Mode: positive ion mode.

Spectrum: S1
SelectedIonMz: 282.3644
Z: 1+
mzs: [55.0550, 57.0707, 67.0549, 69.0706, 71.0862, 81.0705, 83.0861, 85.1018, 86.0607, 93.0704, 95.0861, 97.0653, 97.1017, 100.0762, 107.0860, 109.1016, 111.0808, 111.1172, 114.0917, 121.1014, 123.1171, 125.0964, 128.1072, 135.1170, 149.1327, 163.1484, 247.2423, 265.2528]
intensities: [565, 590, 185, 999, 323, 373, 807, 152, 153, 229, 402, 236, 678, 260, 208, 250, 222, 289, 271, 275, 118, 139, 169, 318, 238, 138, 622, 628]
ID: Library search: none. Formula: undetermined. By mass alone: 81.0705 C6H9+, 71.0862 C5H11+, 69.0706 C5H9+, 67.0549 C5H7+, 57.0707 C4H9+, 55.0550 C4H7+. The spectrum may be mixed. Eluted at 9.8 min. Energy setting: 40.

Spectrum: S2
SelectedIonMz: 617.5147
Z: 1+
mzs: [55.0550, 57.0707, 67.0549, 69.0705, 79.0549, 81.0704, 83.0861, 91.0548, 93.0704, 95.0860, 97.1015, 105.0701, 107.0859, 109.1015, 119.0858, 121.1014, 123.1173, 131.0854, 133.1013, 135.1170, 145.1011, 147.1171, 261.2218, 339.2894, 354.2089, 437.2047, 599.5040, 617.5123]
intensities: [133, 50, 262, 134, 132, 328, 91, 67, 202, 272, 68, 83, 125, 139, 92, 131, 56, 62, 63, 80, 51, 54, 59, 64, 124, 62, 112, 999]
assignment: ["C4H7+", "C4H9+", "C5H7+", "C5H9+", "C6H7+", "C6H9+", "C6H11+", "C7H7+", "C7H9+", "C7H11+", "C7H13+", "C8H9+", "C8H11+", "C8H13+", "C9H11+", "C9H13+", "C9H15+", "C10H11+", "C10H13+", "C10H15+", "C11H13+", "C11H15+", "C18H29O+", "C21H39O3+", null, null, "C39H67O4+ (loss of H2O)", "precursor"]
ID: Best ion formula, uncertain: C39H69O5+. Eluted at 9.9 min. Energy setting: 40.

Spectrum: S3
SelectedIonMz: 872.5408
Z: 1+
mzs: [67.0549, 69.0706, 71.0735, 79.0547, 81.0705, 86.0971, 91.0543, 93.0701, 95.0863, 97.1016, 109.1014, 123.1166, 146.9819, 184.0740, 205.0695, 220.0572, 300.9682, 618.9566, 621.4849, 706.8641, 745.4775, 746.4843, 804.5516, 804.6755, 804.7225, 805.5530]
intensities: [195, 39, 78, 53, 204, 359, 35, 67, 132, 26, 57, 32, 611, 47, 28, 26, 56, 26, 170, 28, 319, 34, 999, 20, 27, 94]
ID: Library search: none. Formula: undetermined. By mass alone: 109.1014 C8H13+, 95.0863 C7H11+, 93.0701 C7H9+, 86.0971 C5H12N+, 81.0705 C6H9+, 79.0547 C6H7+, 67.0549 C5H7+. Eluted at 9.9 min. Energy setting: 40.

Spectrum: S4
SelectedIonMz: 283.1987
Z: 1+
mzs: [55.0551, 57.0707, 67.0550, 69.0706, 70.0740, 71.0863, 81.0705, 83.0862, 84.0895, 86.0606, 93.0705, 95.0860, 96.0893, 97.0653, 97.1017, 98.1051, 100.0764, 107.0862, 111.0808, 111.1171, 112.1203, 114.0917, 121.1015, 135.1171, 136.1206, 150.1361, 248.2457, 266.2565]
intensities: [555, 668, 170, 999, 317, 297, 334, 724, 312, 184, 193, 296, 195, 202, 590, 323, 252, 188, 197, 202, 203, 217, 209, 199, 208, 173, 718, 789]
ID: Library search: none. Formula: undetermined. By mass alone: 114.0917 C6H12NO+, 111.1171 C8H15+, 100.0764 C5H10NO+, 97.1017 C7H13+, 86.0606 C4H8NO+, 83.0862 C6H11+, 81.0705 C6H9+, 71.0863 C5H11+, 69.0706 C5H9+, 67.0550 C5H7+, 57.0707 C4H9+, 55.0551 C4H7+. The spectrum may be mixed. Eluted at 9.9 min. Energy setting: 40.

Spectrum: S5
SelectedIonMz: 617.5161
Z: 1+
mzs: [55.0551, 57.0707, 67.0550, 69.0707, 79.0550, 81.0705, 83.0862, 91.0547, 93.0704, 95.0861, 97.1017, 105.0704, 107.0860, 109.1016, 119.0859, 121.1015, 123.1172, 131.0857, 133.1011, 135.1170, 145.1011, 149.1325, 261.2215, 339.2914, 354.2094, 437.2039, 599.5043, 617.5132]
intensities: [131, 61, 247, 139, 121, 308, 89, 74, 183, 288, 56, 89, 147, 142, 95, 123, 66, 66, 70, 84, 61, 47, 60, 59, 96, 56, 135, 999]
assignment: ["C4H7+", "C4H9+", "C5H7+", "C5H9+", "C6H7+", "C6H9+", "C6H11+", "C7H7+", "C7H9+", "C7H11+", "C7H13+", "C8H9+", "C8H11+", "C8H13+", "C9H11+", "C9H13+", "C9H15+", "C10H11+", "C10H13+", "C10H15+", "C11H13+", "C11H17+", "C18H29O+", "C21H39O3+", null, null, "C39H67O4+ (loss of H2O)", "precursor"]
ID: Best ion formula, uncertain: C39H69O5+. Eluted at 9.9 min. Energy setting: 40.

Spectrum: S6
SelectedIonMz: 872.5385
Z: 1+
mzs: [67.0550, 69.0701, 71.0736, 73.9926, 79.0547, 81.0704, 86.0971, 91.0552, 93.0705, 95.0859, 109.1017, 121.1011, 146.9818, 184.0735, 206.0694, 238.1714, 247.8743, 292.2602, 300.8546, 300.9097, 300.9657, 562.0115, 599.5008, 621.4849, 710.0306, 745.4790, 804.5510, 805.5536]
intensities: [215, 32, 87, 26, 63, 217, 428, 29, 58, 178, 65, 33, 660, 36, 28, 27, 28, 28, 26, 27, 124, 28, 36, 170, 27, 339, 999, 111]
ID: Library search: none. Formula: undetermined. By mass alone: 109.1017 C8H13+, 95.0859 C7H11+, 93.0705 C7H9+, 86.0971 C5H12N+, 81.0704 C6H9+, 79.0547 C6H7+, 67.0550 C5H7+. Eluted at 9.9 min. Energy setting: 40.

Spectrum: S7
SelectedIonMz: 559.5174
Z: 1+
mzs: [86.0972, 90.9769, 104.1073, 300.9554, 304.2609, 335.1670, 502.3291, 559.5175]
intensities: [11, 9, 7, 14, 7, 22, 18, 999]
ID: Best ion formula, uncertain: C34H68N2NaO2+. This scan alone may not settle the call. Eluted at 9.9 min. Energy setting: 40.

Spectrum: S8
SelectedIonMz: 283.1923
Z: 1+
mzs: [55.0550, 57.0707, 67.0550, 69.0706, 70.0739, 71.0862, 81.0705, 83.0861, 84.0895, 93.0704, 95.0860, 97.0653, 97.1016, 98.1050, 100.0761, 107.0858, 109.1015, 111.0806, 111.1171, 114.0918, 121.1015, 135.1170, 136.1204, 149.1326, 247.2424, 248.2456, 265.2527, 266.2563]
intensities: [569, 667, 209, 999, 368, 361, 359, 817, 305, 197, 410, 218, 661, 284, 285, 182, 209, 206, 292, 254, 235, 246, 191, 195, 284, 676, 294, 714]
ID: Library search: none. Formula: undetermined. By mass alone: 149.1326 C11H17+, 135.1170 C10H15+, 121.1015 C9H13+, 111.1171 C8H15+, 111.0806 C7H11O+, 109.1015 C8H13+, 107.0858 C8H11+, 97.1016 C7H13+, 97.0653 C6H9O+, 95.0860 C7H11+, 93.0704 C7H9+, 83.0861 C6H11+, 81.0705 C6H9+, 71.0862 C5H11+, 69.0706 C5H9+, 67.0550 C5H7+, 57.0707 C4H9+, 55.0550 C4H7+. The spectrum may be mixed. Eluted at 9.9 min. Energy setting: 40.

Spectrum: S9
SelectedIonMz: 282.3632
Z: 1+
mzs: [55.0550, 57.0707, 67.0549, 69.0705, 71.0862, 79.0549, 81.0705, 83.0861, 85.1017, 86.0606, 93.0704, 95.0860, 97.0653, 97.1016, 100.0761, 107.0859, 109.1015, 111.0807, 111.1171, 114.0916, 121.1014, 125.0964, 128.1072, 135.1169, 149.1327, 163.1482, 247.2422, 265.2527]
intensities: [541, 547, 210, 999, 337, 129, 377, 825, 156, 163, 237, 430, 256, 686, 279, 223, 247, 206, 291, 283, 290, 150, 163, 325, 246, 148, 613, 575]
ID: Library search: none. Formula: undetermined. By mass alone: 81.0705 C6H9+, 79.0549 C6H7+, 71.0862 C5H11+, 69.0705 C5H9+, 67.0549 C5H7+, 57.0707 C4H9+, 55.0550 C4H7+. The spectrum may be mixed. Eluted at 9.9 min. Energy setting: 40.

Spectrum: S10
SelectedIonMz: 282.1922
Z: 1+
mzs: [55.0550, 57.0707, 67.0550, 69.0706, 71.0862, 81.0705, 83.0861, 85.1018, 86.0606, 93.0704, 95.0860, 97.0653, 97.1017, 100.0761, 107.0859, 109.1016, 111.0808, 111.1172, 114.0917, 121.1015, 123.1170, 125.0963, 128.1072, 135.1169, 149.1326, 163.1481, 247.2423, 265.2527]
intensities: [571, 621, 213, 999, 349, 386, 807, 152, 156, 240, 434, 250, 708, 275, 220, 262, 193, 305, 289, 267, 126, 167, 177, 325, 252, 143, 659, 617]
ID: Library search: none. Candidate ion formulas, none certain: C12H28NO6+, score 0.29. By mass alone: 163.1481 C12H19+, 85.1018 C6H13+, 81.0705 C6H9+, 71.0862 C5H11+, 69.0706 C5H9+, 67.0550 C5H7+, 57.0707 C4H9+, 55.0550 C4H7+. Eluted at 9.9 min. Energy setting: 40.

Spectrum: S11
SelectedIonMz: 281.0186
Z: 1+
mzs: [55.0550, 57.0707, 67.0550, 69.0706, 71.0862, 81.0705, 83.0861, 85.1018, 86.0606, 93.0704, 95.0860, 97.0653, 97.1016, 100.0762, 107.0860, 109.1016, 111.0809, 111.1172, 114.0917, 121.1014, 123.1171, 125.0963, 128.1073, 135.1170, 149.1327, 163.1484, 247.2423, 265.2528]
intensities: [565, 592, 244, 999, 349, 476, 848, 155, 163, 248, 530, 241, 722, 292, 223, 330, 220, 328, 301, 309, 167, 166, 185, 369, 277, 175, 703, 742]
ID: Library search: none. Formula: undetermined. By mass alone: 100.0762 C5H10NO+, 86.0606 C4H8NO+, 71.0862 C5H11+, 69.0706 C5H9+, 67.0550 C5H7+, 57.0707 C4H9+, 55.0550 C4H7+. Eluted at 9.9 min. Energy setting: 40.

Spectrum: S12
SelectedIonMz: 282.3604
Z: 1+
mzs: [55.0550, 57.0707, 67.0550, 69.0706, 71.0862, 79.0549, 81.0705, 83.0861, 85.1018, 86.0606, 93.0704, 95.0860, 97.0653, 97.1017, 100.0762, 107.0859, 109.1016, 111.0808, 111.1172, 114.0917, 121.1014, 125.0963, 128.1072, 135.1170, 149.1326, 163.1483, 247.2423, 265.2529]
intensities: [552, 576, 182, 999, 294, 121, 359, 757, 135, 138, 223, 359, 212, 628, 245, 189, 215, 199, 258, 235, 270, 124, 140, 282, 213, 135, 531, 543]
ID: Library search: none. Formula: undetermined. By mass alone: 81.0705 C6H9+, 79.0549 C6H7+, 71.0862 C5H11+, 69.0706 C5H9+, 67.0550 C5H7+, 57.0707 C4H9+, 55.0550 C4H7+. Eluted at 9.8 min. Energy setting: 40.

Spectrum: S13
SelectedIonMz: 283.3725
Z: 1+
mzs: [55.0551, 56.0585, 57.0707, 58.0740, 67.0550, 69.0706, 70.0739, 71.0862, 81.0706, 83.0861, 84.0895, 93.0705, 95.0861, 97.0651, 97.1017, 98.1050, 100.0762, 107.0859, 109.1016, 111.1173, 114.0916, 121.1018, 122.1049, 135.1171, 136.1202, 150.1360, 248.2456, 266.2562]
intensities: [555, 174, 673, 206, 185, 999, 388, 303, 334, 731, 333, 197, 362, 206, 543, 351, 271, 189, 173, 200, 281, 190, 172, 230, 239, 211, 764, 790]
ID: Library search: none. Formula: undetermined. By mass alone: 83.0861 C6H11+, 81.0706 C6H9+, 71.0862 C5H11+, 69.0706 C5H9+, 67.0550 C5H7+, 57.0707 C4H9+, 55.0551 C4H7+. The spectrum may be mixed. Eluted at 9.9 min. Energy setting: 40.

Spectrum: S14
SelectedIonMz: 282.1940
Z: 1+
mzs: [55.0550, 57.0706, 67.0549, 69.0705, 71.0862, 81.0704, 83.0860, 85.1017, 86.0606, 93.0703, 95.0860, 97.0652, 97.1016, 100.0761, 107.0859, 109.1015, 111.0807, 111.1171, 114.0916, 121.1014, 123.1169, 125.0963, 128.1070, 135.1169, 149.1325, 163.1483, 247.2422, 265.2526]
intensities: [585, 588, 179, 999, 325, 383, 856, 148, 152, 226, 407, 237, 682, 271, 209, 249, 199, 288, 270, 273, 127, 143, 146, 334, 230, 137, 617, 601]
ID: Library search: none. Formula: undetermined. By mass alone: 163.1483 C12H19+, 149.1325 C11H17+, 135.1169 C10H15+, 123.1169 C9H15+, 121.1014 C9H13+, 111.1171 C8H15+, 109.1015 C8H13+, 107.0859 C8H11+, 97.1016 C7H13+, 95.0860 C7H11+, 93.0703 C7H9+, 85.1017 C6H13+, 83.0860 C6H11+, 81.0704 C6H9+, 71.0862 C5H11+, 69.0705 C5H9+, 67.0549 C5H7+, 57.0706 C4H9+, 55.0550 C4H7+. Eluted at 9.9 min. Energy setting: 40.

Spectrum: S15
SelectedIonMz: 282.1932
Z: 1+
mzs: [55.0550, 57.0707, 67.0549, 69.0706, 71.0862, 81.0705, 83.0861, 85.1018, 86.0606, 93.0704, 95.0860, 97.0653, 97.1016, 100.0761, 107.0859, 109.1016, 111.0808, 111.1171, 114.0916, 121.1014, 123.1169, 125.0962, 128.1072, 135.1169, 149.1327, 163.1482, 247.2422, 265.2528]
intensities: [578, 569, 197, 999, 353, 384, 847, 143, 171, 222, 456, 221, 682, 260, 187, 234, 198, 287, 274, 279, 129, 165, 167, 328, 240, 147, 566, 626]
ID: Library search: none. Formula: undetermined. By mass alone: 163.1482 C12H19+, 149.1327 C11H17+, 135.1169 C10H15+, 123.1169 C9H15+, 121.1014 C9H13+, 111.1171 C8H15+, 109.1016 C8H13+, 107.0859 C8H11+, 97.1016 C7H13+, 95.0860 C7H11+, 93.0704 C7H9+, 85.1018 C6H13+, 83.0861 C6H11+, 81.0705 C6H9+, 71.0862 C5H11+, 69.0706 C5H9+, 67.0549 C5H7+, 57.0707 C4H9+, 55.0550 C4H7+. The spectrum may be mixed. Eluted at 9.8 min. Energy setting: 40.

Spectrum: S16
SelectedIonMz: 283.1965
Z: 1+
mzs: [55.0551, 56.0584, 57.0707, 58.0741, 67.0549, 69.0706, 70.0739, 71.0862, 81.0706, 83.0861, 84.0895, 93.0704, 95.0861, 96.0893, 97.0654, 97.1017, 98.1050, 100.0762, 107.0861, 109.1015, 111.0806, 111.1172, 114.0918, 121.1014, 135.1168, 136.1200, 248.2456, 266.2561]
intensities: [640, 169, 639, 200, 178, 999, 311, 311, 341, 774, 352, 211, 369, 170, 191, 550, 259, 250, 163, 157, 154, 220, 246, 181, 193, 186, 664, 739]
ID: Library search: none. Formula: undetermined. By mass alone: 83.0861 C6H11+, 81.0706 C6H9+, 71.0862 C5H11+, 69.0706 C5H9+, 67.0549 C5H7+, 57.0707 C4H9+, 55.0551 C4H7+. The spectrum may be mixed. Eluted at 9.9 min. Energy setting: 40.

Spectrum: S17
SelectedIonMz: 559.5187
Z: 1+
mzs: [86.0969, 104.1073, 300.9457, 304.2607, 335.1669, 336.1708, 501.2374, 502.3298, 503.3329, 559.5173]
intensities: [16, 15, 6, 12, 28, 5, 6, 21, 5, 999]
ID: Best ion formula, uncertain: C34H68N2NaO2+. This scan alone may not settle the call. Eluted at 9.9 min. Energy setting: 40.

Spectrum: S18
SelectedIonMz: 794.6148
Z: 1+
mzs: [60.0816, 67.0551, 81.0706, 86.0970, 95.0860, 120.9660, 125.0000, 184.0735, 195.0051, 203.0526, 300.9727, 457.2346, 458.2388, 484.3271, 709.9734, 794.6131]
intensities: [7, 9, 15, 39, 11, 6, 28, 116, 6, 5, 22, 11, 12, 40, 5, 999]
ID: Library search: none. Formula: undetermined. By mass alone: 95.0860 C7H11+, 86.0970 C5H12N+, 81.0706 C6H9+, 67.0551 C5H7+, 60.0816 C3H10N+. Eluted at 9.8 min. Energy setting: 40.

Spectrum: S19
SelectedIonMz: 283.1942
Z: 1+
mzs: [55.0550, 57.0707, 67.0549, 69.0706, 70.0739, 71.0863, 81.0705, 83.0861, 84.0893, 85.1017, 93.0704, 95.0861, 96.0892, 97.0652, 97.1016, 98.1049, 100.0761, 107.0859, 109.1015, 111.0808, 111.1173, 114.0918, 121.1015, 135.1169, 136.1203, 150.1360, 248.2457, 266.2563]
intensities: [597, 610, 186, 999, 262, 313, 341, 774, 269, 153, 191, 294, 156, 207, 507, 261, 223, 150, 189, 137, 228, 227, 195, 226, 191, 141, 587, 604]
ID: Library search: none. Formula: undetermined. By mass alone: 135.1169 C10H15+, 121.1015 C9H13+, 111.1173 C8H15+, 109.1015 C8H13+, 107.0859 C8H11+, 97.1016 C7H13+, 95.0861 C7H11+, 93.0704 C7H9+, 85.1017 C6H13+, 83.0861 C6H11+, 81.0705 C6H9+, 71.0863 C5H11+, 69.0706 C5H9+, 67.0549 C5H7+, 57.0707 C4H9+, 55.0550 C4H7+. The spectrum may be mixed. Eluted at 9.8 min. Energy setting: 40.

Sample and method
Organism or sample type: Triticum aestivum
Mass spectrometer: Thermo Q Exactive HF-X Orbitrap
Material: grain
Extract: 80% methanol
Method: positive polarity, C18
Strain: Zhengmai 7698
Sample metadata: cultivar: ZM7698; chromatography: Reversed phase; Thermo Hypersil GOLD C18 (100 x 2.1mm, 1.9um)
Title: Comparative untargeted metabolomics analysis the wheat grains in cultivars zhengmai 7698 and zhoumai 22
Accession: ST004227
